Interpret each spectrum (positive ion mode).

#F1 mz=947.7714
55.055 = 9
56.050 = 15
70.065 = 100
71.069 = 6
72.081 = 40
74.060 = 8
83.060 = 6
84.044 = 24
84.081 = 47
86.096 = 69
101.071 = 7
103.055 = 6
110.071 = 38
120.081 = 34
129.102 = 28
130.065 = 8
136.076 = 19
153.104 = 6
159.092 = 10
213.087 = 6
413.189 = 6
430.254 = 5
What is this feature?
Low-mass fragments fit 159.092 C10H11N2+, 136.076 C8H10NO+, 130.065 C9H8N+, 129.102 C6H13N2O+, 120.081 C8H10N+, 110.071 C5H8N3+, 103.055 C8H7+, 101.071 C4H9N2O+, 86.096 C5H12N+, 84.081 C5H10N+, 84.044 C4H6NO+, 83.060 C4H7N2+, 74.060 C3H8NO+, 72.081 C4H10N+, 70.065 C4H8N+, 56.050 C3H6N+, 55.055 C4H7+. Retention 5.0 min.

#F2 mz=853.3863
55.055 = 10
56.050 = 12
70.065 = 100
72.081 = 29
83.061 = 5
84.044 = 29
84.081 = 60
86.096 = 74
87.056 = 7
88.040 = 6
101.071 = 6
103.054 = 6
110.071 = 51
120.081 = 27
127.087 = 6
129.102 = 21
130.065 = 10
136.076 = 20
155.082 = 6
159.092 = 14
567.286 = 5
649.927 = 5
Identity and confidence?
Low-mass fragments fit 136.076 C8H10NO+, 130.065 C9H8N+, 129.102 C6H13N2O+, 127.087 C6H11N2O+, 120.081 C8H10N+, 110.071 C5H8N3+, 103.054 C8H7+, 101.071 C4H9N2O+, 88.040 C3H6NO2+, 87.056 C3H7N2O+, 86.096 C5H12N+, 84.081 C5H10N+, 84.044 C4H6NO+, 83.061 C4H7N2+, 72.081 C4H10N+, 70.065 C4H8N+, 56.050 C3H6N+, 55.055 C4H7+. Retention 5.1 min.

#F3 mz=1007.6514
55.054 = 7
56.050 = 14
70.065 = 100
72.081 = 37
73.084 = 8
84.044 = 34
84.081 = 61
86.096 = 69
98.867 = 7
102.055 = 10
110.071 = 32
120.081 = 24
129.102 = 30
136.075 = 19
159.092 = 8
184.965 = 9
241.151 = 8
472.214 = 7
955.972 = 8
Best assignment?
Low-mass fragments fit 159.092 C10H11N2+, 136.075 C8H10NO+, 129.102 C6H13N2O+, 120.081 C8H10N+, 110.071 C5H8N3+, 102.055 C4H8NO2+, 86.096 C5H12N+, 84.081 C5H10N+, 84.044 C4H6NO+, 72.081 C4H10N+, 70.065 C4H8N+, 56.050 C3H6N+, 55.054 C4H7+. Retention 5.1 min.

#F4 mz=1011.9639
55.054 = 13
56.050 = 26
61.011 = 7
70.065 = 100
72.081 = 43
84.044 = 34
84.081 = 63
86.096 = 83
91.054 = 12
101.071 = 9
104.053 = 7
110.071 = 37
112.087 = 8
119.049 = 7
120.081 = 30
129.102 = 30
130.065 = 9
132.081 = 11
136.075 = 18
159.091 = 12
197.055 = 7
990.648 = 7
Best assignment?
Low-mass fragments fit 159.091 C10H11N2+, 136.075 C8H10NO+, 132.081 C9H10N+, 130.065 C9H8N+, 129.102 C6H13N2O+, 120.081 C8H10N+, 112.087 C5H10N3+, 110.071 C5H8N3+, 101.071 C4H9N2O+, 91.054 C7H7+, 86.096 C5H12N+, 84.081 C5H10N+, 84.044 C4H6NO+, 72.081 C4H10N+, 70.065 C4H8N+, 56.050 C3H6N+, 55.054 C4H7+. Retention 5.1 min.

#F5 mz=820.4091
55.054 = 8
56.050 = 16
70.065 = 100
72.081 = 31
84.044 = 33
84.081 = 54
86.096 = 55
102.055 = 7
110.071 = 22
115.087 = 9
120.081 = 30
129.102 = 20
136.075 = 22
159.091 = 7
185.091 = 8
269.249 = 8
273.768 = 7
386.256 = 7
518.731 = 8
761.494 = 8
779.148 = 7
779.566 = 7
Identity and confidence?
Low-mass fragments fit 159.091 C10H11N2+, 136.075 C8H10NO+, 129.102 C6H13N2O+, 120.081 C8H10N+, 115.087 C5H11N2O+, 110.071 C5H8N3+, 102.055 C4H8NO2+, 86.096 C5H12N+, 84.081 C5H10N+, 84.044 C4H6NO+, 72.081 C4H10N+, 70.065 C4H8N+, 56.050 C3H6N+, 55.054 C4H7+. Retention 5.1 min.

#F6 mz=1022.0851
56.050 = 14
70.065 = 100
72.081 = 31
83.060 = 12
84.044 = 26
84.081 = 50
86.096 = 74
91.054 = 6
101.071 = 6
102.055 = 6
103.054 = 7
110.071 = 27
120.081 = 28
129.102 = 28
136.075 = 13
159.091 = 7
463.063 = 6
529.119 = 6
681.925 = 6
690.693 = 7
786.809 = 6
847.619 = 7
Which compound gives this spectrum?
Low-mass fragments fit 159.091 C10H11N2+, 136.075 C8H10NO+, 129.102 C6H13N2O+, 120.081 C8H10N+, 110.071 C5H8N3+, 103.054 C8H7+, 102.055 C4H8NO2+, 101.071 C4H9N2O+, 91.054 C7H7+, 86.096 C5H12N+, 84.081 C5H10N+, 84.044 C4H6NO+, 83.060 C4H7N2+, 72.081 C4H10N+, 70.065 C4H8N+, 56.050 C3H6N+. Retention 5.1 min.

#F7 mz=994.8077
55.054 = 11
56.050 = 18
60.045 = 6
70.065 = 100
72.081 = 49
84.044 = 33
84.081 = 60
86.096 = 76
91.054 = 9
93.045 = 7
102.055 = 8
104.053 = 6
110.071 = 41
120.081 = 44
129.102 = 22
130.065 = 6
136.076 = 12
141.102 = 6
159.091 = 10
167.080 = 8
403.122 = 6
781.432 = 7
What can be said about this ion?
Low-mass fragments fit 159.091 C10H11N2+, 141.102 C7H13N2O+, 136.076 C8H10NO+, 130.065 C9H8N+, 129.102 C6H13N2O+, 120.081 C8H10N+, 110.071 C5H8N3+, 102.055 C4H8NO2+, 93.045 C5H5N2+, 91.054 C7H7+, 86.096 C5H12N+, 84.081 C5H10N+, 84.044 C4H6NO+, 72.081 C4H10N+, 70.065 C4H8N+, 60.045 C2H6NO+, 56.050 C3H6N+, 55.054 C4H7+. Retention 5.1 min.

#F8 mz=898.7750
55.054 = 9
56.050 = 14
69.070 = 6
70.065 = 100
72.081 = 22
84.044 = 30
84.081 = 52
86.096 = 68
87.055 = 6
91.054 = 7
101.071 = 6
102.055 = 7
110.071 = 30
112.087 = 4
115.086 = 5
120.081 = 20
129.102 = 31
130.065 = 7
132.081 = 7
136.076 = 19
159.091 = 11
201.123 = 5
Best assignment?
Low-mass fragments fit 159.091 C10H11N2+, 136.076 C8H10NO+, 132.081 C9H10N+, 130.065 C9H8N+, 129.102 C6H13N2O+, 120.081 C8H10N+, 115.086 C5H11N2O+, 110.071 C5H8N3+, 102.055 C4H8NO2+, 101.071 C4H9N2O+, 91.054 C7H7+, 87.055 C3H7N2O+, 86.096 C5H12N+, 84.081 C5H10N+, 84.044 C4H6NO+, 72.081 C4H10N+, 70.065 C4H8N+, 69.070 C5H9+, 56.050 C3H6N+, 55.054 C4H7+. Retention 5.1 min.

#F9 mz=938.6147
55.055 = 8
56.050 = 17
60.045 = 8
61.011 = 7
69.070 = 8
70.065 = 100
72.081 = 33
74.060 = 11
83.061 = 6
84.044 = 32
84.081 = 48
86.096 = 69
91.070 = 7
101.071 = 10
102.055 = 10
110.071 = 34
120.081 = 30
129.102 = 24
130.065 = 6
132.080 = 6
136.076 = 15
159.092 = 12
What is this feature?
Low-mass fragments fit 159.092 C10H11N2+, 136.076 C8H10NO+, 132.080 C9H10N+, 130.065 C9H8N+, 129.102 C6H13N2O+, 120.081 C8H10N+, 110.071 C5H8N3+, 102.055 C4H8NO2+, 101.071 C4H9N2O+, 86.096 C5H12N+, 84.081 C5H10N+, 84.044 C4H6NO+, 83.061 C4H7N2+, 74.060 C3H8NO+, 72.081 C4H10N+, 70.065 C4H8N+, 69.070 C5H9+, 60.045 C2H6NO+, 56.050 C3H6N+, 55.055 C4H7+. Retention 5.1 min.

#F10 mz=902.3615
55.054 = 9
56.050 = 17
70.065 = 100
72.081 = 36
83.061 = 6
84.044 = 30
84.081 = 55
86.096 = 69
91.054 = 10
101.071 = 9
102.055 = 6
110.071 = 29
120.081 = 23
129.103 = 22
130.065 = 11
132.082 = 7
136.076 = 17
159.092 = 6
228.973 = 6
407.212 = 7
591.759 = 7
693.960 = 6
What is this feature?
Low-mass fragments fit 159.092 C10H11N2+, 130.065 C9H8N+, 129.103 C6H13N2O+, 120.081 C8H10N+, 110.071 C5H8N3+, 101.071 C4H9N2O+, 91.054 C7H7+, 86.096 C5H12N+, 84.081 C5H10N+, 84.044 C4H6NO+, 83.061 C4H7N2+, 72.081 C4H10N+, 70.065 C4H8N+, 56.050 C3H6N+, 55.054 C4H7+. Retention 5.1 min.

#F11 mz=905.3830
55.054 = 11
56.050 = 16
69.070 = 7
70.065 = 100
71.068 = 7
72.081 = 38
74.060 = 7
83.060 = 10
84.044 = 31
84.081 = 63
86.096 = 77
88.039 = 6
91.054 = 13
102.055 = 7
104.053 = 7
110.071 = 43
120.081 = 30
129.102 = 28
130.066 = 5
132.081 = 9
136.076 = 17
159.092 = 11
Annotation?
Low-mass fragments fit 159.092 C10H11N2+, 136.076 C8H10NO+, 132.081 C9H10N+, 129.102 C6H13N2O+, 120.081 C8H10N+, 110.071 C5H8N3+, 102.055 C4H8NO2+, 91.054 C7H7+, 88.039 C3H6NO2+, 86.096 C5H12N+, 84.081 C5H10N+, 84.044 C4H6NO+, 83.060 C4H7N2+, 74.060 C3H8NO+, 72.081 C4H10N+, 70.065 C4H8N+, 69.070 C5H9+, 56.050 C3H6N+, 55.054 C4H7+. Retention 5.1 min.

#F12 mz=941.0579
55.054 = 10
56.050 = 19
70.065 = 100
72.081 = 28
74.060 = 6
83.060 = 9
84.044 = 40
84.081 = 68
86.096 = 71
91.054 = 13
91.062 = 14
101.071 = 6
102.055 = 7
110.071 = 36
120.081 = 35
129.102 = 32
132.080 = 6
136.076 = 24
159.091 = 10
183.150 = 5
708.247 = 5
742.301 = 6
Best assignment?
Low-mass fragments fit 159.091 C10H11N2+, 136.076 C8H10NO+, 132.080 C9H10N+, 129.102 C6H13N2O+, 120.081 C8H10N+, 110.071 C5H8N3+, 102.055 C4H8NO2+, 101.071 C4H9N2O+, 91.054 C7H7+, 86.096 C5H12N+, 84.081 C5H10N+, 84.044 C4H6NO+, 83.060 C4H7N2+, 74.060 C3H8NO+, 72.081 C4H10N+, 70.065 C4H8N+, 56.050 C3H6N+, 55.054 C4H7+. Retention 5.1 min.

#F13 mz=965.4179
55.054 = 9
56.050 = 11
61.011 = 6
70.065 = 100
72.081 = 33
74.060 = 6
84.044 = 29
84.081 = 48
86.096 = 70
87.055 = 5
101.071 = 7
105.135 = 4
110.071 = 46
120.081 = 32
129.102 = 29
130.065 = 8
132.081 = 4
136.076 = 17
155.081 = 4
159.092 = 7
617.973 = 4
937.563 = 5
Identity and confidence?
Low-mass fragments fit 159.092 C10H11N2+, 136.076 C8H10NO+, 130.065 C9H8N+, 129.102 C6H13N2O+, 120.081 C8H10N+, 110.071 C5H8N3+, 101.071 C4H9N2O+, 86.096 C5H12N+, 84.081 C5H10N+, 84.044 C4H6NO+, 74.060 C3H8NO+, 72.081 C4H10N+, 70.065 C4H8N+, 56.050 C3H6N+, 55.054 C4H7+. Retention 5.1 min.

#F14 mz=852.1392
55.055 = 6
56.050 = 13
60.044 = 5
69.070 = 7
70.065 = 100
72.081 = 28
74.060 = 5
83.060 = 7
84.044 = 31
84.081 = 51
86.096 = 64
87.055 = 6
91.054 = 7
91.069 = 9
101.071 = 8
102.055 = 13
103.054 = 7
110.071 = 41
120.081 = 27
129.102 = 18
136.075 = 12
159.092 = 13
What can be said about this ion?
Low-mass fragments fit 159.092 C10H11N2+, 136.075 C8H10NO+, 129.102 C6H13N2O+, 120.081 C8H10N+, 110.071 C5H8N3+, 103.054 C8H7+, 102.055 C4H8NO2+, 101.071 C4H9N2O+, 91.054 C7H7+, 87.055 C3H7N2O+, 86.096 C5H12N+, 84.081 C5H10N+, 84.044 C4H6NO+, 83.060 C4H7N2+, 74.060 C3H8NO+, 72.081 C4H10N+, 70.065 C4H8N+, 69.070 C5H9+, 56.050 C3H6N+, 55.055 C4H7+. Retention 5.1 min.

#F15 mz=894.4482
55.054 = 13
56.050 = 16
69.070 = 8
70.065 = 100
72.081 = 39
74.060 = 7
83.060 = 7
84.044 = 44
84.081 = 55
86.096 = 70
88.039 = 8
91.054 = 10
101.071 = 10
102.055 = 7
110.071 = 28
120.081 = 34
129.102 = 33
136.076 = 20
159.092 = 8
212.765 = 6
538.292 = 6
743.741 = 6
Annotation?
Low-mass fragments fit 159.092 C10H11N2+, 136.076 C8H10NO+, 129.102 C6H13N2O+, 120.081 C8H10N+, 110.071 C5H8N3+, 102.055 C4H8NO2+, 101.071 C4H9N2O+, 91.054 C7H7+, 88.039 C3H6NO2+, 86.096 C5H12N+, 84.081 C5H10N+, 84.044 C4H6NO+, 83.060 C4H7N2+, 74.060 C3H8NO+, 72.081 C4H10N+, 70.065 C4H8N+, 69.070 C5H9+, 56.050 C3H6N+, 55.054 C4H7+. Retention 5.1 min.

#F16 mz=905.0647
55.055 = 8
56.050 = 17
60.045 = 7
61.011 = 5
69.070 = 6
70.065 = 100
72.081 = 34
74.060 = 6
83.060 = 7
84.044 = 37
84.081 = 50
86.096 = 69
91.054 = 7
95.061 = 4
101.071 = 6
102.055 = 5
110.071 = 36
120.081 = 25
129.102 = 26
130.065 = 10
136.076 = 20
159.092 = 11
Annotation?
Low-mass fragments fit 159.092 C10H11N2+, 136.076 C8H10NO+, 130.065 C9H8N+, 129.102 C6H13N2O+, 120.081 C8H10N+, 110.071 C5H8N3+, 101.071 C4H9N2O+, 91.054 C7H7+, 86.096 C5H12N+, 84.081 C5H10N+, 84.044 C4H6NO+, 83.060 C4H7N2+, 74.060 C3H8NO+, 72.081 C4H10N+, 70.065 C4H8N+, 69.070 C5H9+, 60.045 C2H6NO+, 56.050 C3H6N+, 55.055 C4H7+. Retention 5.1 min.

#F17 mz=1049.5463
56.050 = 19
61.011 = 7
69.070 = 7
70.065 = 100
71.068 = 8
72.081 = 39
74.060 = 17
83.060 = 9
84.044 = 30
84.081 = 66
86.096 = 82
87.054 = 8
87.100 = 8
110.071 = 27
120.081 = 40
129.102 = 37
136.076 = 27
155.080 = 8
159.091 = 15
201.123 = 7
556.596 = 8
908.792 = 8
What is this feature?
Low-mass fragments fit 159.091 C10H11N2+, 136.076 C8H10NO+, 129.102 C6H13N2O+, 120.081 C8H10N+, 110.071 C5H8N3+, 86.096 C5H12N+, 84.081 C5H10N+, 84.044 C4H6NO+, 83.060 C4H7N2+, 74.060 C3H8NO+, 72.081 C4H10N+, 70.065 C4H8N+, 69.070 C5H9+, 56.050 C3H6N+. Retention 5.1 min.

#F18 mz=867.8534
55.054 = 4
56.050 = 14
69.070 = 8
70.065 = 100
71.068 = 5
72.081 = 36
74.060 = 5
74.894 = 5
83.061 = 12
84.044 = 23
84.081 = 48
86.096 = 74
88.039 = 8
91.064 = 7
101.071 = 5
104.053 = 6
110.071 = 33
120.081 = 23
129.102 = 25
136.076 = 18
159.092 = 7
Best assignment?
Low-mass fragments fit 159.092 C10H11N2+, 136.076 C8H10NO+, 129.102 C6H13N2O+, 120.081 C8H10N+, 110.071 C5H8N3+, 88.039 C3H6NO2+, 86.096 C5H12N+, 84.081 C5H10N+, 84.044 C4H6NO+, 83.061 C4H7N2+, 74.060 C3H8NO+, 72.081 C4H10N+, 70.065 C4H8N+, 69.070 C5H9+, 56.050 C3H6N+. Retention 5.1 min.

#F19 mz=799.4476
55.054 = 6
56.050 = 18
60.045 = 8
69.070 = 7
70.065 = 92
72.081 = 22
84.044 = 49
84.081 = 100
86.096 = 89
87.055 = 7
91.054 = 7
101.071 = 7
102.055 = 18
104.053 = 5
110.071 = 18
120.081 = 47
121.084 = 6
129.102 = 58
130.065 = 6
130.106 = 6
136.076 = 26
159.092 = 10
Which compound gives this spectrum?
Low-mass fragments fit 159.092 C10H11N2+, 136.076 C8H10NO+, 130.065 C9H8N+, 129.102 C6H13N2O+, 120.081 C8H10N+, 110.071 C5H8N3+, 102.055 C4H8NO2+, 101.071 C4H9N2O+, 91.054 C7H7+, 87.055 C3H7N2O+, 86.096 C5H12N+, 84.081 C5H10N+, 84.044 C4H6NO+, 72.081 C4H10N+, 70.065 C4H8N+, 69.070 C5H9+, 60.045 C2H6NO+, 56.050 C3H6N+, 55.054 C4H7+. Retention 5.1 min.

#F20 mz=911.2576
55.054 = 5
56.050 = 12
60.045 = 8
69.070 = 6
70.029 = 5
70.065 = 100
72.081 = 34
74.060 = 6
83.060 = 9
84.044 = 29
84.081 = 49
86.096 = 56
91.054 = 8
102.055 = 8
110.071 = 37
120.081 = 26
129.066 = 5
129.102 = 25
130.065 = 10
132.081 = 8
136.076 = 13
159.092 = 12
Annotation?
Low-mass fragments fit 159.092 C10H11N2+, 136.076 C8H10NO+, 132.081 C9H10N+, 130.065 C9H8N+, 129.102 C6H13N2O+, 129.066 C5H9N2O2+, 120.081 C8H10N+, 110.071 C5H8N3+, 102.055 C4H8NO2+, 91.054 C7H7+, 86.096 C5H12N+, 84.081 C5H10N+, 84.044 C4H6NO+, 83.060 C4H7N2+, 74.060 C3H8NO+, 72.081 C4H10N+, 70.065 C4H8N+, 69.070 C5H9+, 60.045 C2H6NO+, 56.050 C3H6N+, 55.054 C4H7+. Retention 5.1 min.

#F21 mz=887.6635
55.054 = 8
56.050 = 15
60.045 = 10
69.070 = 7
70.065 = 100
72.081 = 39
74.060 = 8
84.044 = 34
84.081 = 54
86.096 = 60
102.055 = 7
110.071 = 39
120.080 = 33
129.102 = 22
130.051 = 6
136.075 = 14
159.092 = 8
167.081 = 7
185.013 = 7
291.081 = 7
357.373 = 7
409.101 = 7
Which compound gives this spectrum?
Low-mass fragments fit 167.081 C8H11N2O2+, 159.092 C10H11N2+, 136.075 C8H10NO+, 129.102 C6H13N2O+, 120.080 C8H10N+, 110.071 C5H8N3+, 102.055 C4H8NO2+, 86.096 C5H12N+, 84.081 C5H10N+, 84.044 C4H6NO+, 74.060 C3H8NO+, 72.081 C4H10N+, 70.065 C4H8N+, 69.070 C5H9+, 60.045 C2H6NO+, 56.050 C3H6N+, 55.054 C4H7+. Retention 5.1 min.

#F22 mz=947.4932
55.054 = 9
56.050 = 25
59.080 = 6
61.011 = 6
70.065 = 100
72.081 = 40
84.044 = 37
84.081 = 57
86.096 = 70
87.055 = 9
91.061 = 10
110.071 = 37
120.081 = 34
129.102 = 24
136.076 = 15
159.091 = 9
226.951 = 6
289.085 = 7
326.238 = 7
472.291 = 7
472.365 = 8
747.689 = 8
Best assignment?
Low-mass fragments fit 159.091 C10H11N2+, 129.102 C6H13N2O+, 120.081 C8H10N+, 110.071 C5H8N3+, 87.055 C3H7N2O+, 86.096 C5H12N+, 84.081 C5H10N+, 84.044 C4H6NO+, 72.081 C4H10N+, 70.065 C4H8N+, 56.050 C3H6N+, 55.054 C4H7+. Retention 5.1 min.

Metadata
Organism or sample type: Mus musculus
Mass spectrometer: Q Exactive
Preparation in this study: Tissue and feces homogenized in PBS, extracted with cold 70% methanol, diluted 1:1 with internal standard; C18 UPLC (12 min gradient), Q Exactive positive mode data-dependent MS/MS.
Genotype: Baat knockout
Extract: 70% methanol
Material: cecum
Data set: BAAT knockout mouse metabolome
